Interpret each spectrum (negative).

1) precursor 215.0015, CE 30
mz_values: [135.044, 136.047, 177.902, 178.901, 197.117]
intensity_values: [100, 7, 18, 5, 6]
Mass differences fit SO3 to 135.044. Ranked ion formulas (unconfirmed): C8H7O5S- 0.83. The first would be C8H8O5S as [M-H]-. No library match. The spectrum may be mixed. Eluted at 426 s.

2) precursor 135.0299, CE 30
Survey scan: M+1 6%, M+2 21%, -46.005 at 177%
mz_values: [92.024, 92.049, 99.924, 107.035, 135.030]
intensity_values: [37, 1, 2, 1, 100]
Mass differences fit HNCO to 92.024. Ion formula C5H3N4O-; adduct and structure open. This scan alone may not settle the call. Eluted at 427 s.

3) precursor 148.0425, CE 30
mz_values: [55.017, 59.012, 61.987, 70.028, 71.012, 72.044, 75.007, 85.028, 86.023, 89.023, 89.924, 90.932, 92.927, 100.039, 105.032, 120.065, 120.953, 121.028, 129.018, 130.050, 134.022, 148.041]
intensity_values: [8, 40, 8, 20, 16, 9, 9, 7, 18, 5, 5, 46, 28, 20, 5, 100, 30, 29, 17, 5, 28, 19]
Mass differences fit CH4S to 100.039. Small ions: 86.023 C3H4NO2-, 72.044 C3H6NO-, 71.012 C3H3O2-, 70.028 C3H4NO-, 59.012 C2H3O2-, 55.017 C3H3O-. Formula: undetermined. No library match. Eluted at 427 s.

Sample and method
Organism or sample type: Mus musculus
Acquired on: Thermo Q Exactive Orbitrap
Treatment: sham surgery
Time: day 21 after surgery
Strain: C57BL/6
Material: kidney
Method: negative mode
Data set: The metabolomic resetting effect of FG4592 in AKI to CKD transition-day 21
